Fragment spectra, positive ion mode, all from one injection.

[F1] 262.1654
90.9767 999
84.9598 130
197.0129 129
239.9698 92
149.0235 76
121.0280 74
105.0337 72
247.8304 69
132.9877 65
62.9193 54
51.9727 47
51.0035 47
Composition C12H24NO5+; not identified further. This scan alone may not settle the call. Some main peaks are unassigned, so the spectrum may be mixed. Retention 2.3 min.

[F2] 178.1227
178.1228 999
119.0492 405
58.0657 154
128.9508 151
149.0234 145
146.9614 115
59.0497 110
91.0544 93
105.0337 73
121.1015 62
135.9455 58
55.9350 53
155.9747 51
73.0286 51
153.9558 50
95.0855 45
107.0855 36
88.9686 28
Neutral losses: C3H9N to 119.0492. Peaks explained: 119.0492 C8H7O+, 58.0657 C3H8N+. Tentatively trimethyl(phenacyl)azanium, C[N+](C)(C)CC(=O)c1ccccc1 (C11H16NO, [M]+). (p = 0.61). Retention 2.1 min.
Candidates for C11H16NO [M]+, with the chance of each: trimethyl(phenacyl)azanium, C[N+](C)(C)CC(=O)c1ccccc1 (0.61); none of these (0.39)

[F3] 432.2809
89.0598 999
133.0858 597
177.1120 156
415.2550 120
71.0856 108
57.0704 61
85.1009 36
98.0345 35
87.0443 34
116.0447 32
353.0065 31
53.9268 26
Neutral losses: NH3 to 415.2550. Likely Nonaethylene glycol, OCCOCCOCCOCCOCCOCCOCCOCCOCCO (C18H38O10, [M+NH4]+). Likely class: Organooxygen compounds. (p = 0.86). Retention 2.1 min.
Candidates for C18H38O10 [M+NH4]+, with the chance of each: Nonaethylene glycol, OCCOCCOCCOCCOCCOCCOCCOCCOCCO (0.86); none of these (0.14)

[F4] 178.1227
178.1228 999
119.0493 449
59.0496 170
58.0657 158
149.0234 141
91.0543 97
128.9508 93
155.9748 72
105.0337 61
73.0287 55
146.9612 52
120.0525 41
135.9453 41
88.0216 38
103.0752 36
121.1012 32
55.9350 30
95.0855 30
Neutral losses: C3H9N to 119.0493. Tentatively trimethyl(phenacyl)azanium, C[N+](C)(C)CC(=O)c1ccccc1 (C11H16NO, [M]+). (p = 0.61). Retention 2.8 min.
Candidates for C11H16NO [M]+, with the chance of each: trimethyl(phenacyl)azanium, C[N+](C)(C)CC(=O)c1ccccc1 (0.61); none of these (0.39)

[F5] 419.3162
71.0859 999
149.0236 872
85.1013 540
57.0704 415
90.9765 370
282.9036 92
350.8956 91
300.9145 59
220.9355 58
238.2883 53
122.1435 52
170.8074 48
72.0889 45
C26H43O4+; most likely C26H42O4 as [M+H]+. No structure assigned. (p = 0.95). Retention 2.4 min.
Candidates for C26H42O4 [M+H]+, with the chance of each: Diisononyl phthalate, CC(C)CCCCCCOC(=O)c1ccccc1C(=O)OCCCCCCC(C)C (0.30); Bis(3,5,5-trimethylhexyl) phthalate, CC(CCOC(=O)c1ccccc1C(=O)OCCC(C)CC(C)(C)C)CC(C)(C)C (0.05); bis(2,4-dimethylheptyl) benzene-1,2-dicarboxylate, CCCC(C)CC(C)COC(=O)c1ccccc1C(=O)OCC(C)CC(C)CCC (0.03); none of these (0.62)

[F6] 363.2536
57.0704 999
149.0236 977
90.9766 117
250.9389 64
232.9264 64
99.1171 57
[M+H]+ of C22H34O4; a weak lead is Diheptyl phthalate, CCCCCCCOC(=O)c1ccccc1C(=O)OCCCCCCC or something close to it. (p = 0.65). Retention 2.6 min.
Candidates for C22H34O4 [M+H]+, with the chance of each: Diisoheptyl phthalate, CC(C)CCCCOC(=O)c1ccccc1C(=O)OCCCCC(C)C (0.30); Diheptyl phthalate, CCCCCCCOC(=O)c1ccccc1C(=O)OCCCCCCC (0.13); bis(4,4-dimethylpentyl) benzene-1,2-dicarboxylate, CC(C)(C)CCCOC(=O)c1ccccc1C(=O)OCCCC(C)(C)C (0.08); bis(2-ethylpentyl) benzene-1,2-dicarboxylate, CCCC(CC)COC(=O)c1ccccc1C(=O)OCC(CC)CCC (0.05); bis(4-methylhexyl) benzene-1,2-dicarboxylate, CCC(C)CCCOC(=O)c1ccccc1C(=O)OCCCC(C)CC (0.05); none of these (0.39)

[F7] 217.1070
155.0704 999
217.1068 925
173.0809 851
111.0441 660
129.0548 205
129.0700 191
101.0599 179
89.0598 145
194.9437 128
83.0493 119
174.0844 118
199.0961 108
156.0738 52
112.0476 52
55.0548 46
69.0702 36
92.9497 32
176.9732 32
Neutral losses: H2O to 199.0961. Fragment formulas: 173.0809 C8H13O4+, 155.0704 C8H11O3+. [M+H]+ of C10H16O5; a weak lead is Lactone G (AA-DEG), O=C1CCCCC(=O)OCCOCCO1 or something close to it. (p = 0.62). Retention 2.8 min.
Candidates for C10H16O5 [M+H]+, with the chance of each: Lactone G (AA-DEG), O=C1CCCCC(=O)OCCOCCO1 (0.49); none of these (0.51)

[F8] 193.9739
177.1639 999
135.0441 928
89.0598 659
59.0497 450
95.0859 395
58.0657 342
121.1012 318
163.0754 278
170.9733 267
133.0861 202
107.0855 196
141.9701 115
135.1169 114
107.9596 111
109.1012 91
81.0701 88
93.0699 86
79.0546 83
No confident formula. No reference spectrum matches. Retention 2.3 min.

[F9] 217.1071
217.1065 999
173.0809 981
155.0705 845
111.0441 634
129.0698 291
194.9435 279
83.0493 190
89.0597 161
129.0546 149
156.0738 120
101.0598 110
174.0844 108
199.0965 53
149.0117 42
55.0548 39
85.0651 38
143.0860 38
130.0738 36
Assigned ions: 173.0809 C8H13O4+, 155.0705 C8H11O3+, 111.0441 C6H7O2+, 83.0493 C5H7O+. [M+H]+ of C10H16O5; a weak lead is Lactone G (AA-DEG), O=C1CCCCC(=O)OCCOCCO1 or something close to it. (p = 0.61). Retention 2.1 min.
Candidates for C10H16O5 [M+H]+, with the chance of each: Lactone G (AA-DEG), O=C1CCCCC(=O)OCCOCCO1 (0.49); none of these (0.51)

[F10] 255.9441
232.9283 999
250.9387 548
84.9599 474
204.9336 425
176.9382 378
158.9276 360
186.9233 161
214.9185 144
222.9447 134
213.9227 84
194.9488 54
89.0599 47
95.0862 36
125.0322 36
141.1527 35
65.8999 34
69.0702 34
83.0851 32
Likely inorganic or metal-containing ion. (p = 0.80). Retention 2.5 min.

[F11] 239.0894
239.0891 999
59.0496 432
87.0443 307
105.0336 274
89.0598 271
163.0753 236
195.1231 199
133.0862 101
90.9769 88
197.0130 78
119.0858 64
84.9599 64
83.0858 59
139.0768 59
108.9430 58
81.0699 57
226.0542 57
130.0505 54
C10H16NaO5+; most likely C10H16O5 as [M+Na]+. No structure assigned. This scan alone may not settle the call. (p = 0.80). Retention 2.4 min.

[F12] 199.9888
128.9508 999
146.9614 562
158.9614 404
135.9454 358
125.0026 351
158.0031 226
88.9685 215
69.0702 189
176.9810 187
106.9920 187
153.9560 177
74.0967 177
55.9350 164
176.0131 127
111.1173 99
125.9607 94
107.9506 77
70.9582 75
Likely inorganic or metal-containing ion. (p = 0.80). Retention 2.5 min.

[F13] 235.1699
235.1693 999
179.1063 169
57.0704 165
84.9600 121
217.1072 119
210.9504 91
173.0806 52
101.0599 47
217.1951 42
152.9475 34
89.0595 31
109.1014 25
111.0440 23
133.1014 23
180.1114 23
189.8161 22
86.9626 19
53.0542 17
Neutral losses: C4H8 to 179.1063. Fragment formulas: 179.1063 C11H15O2+, 57.0704 C4H9+. Tentatively 3,5-Ditert-butyl-4-hydroxybenzaldehyde, CC(C)(C)c1cc(C=O)cc(C(C)(C)C)c1O (C15H22O2, [M+H]+). Retention 2.7 min.

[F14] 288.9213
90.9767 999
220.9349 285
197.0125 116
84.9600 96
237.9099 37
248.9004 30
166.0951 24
Likely inorganic or metal-containing ion. (p = 0.80). Retention 2.6 min.

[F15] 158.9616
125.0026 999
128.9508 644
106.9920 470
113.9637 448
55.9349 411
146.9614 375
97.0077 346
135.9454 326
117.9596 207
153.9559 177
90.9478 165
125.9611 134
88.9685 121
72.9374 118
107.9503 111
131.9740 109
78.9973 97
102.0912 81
Likely inorganic or metal-containing ion. (p = 0.80). Retention 2.6 min.

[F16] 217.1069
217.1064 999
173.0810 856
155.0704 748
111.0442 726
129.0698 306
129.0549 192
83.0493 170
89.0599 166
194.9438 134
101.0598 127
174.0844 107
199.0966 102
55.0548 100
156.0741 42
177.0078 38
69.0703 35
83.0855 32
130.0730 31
Neutral losses: H2O to 199.0966, C6H10O5 to 55.0548. [M+H]+ of C10H16O5; a weak lead is Lactone G (AA-DEG), O=C1CCCCC(=O)OCCOCCO1 or something close to it. (p = 0.61). Retention 2.4 min.
Candidates for C10H16O5 [M+H]+, with the chance of each: Lactone G (AA-DEG), O=C1CCCCC(=O)OCCOCCO1 (0.49); none of these (0.51)

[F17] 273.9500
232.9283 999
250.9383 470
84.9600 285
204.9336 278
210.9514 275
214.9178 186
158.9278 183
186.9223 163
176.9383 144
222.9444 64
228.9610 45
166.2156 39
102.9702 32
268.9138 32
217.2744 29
Likely inorganic or metal-containing ion. (p = 0.80). Retention 2.3 min.

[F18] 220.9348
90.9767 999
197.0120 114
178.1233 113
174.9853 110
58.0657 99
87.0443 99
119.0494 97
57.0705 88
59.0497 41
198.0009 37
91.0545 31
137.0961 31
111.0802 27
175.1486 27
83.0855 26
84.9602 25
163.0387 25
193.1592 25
Likely inorganic or metal-containing ion. This scan alone may not settle the call. (p = 0.78). Retention 2.2 min.

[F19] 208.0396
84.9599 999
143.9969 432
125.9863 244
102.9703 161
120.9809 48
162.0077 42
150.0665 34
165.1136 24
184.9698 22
Likely calcium adduct ion: CaC7H10N3O2+. (p = 0.80). Retention 2.8 min.

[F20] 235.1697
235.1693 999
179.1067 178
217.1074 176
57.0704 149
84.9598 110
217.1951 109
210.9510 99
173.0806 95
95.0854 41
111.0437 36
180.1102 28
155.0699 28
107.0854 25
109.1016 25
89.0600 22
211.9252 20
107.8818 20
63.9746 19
Neutral losses: C4H8 to 179.1067. Tentatively 3,5-Ditert-butyl-4-hydroxybenzaldehyde, CC(C)(C)c1cc(C=O)cc(C(C)(C)C)c1O (C15H22O2, [M+H]+). Retention 2.3 min.

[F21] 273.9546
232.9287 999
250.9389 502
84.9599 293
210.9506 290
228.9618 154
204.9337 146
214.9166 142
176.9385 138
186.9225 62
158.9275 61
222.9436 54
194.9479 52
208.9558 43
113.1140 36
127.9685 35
Likely inorganic or metal-containing ion. (p = 0.80). Retention 2.5 min.

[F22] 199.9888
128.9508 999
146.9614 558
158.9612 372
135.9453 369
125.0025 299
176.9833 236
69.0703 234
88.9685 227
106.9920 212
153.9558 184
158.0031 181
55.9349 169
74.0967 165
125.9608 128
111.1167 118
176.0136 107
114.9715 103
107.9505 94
Likely inorganic or metal-containing ion. (p = 0.80). Retention 2.2 min.

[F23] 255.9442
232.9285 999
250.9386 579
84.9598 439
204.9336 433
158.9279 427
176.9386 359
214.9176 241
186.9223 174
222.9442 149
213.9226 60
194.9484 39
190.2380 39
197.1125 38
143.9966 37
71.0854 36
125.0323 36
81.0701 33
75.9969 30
Likely inorganic or metal-containing ion. (p = 0.80). Retention 2.2 min.

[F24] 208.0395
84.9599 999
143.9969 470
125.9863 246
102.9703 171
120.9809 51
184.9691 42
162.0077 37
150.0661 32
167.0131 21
Likely calcium adduct ion: CaC7H10N3O2+. (p = 0.80). Retention 2.4 min.

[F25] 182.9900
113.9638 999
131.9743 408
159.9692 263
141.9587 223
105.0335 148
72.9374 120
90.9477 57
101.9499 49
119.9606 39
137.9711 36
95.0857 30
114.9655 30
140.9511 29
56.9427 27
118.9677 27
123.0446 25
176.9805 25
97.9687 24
Likely inorganic or metal-containing ion. (p = 0.80). Retention 2.5 min.

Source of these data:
Instrument: Q Exactive
Study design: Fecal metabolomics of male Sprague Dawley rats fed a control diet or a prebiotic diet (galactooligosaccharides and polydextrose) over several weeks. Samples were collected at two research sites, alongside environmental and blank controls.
Run type: blank
Dataset: ONR RatStudy
MassIVE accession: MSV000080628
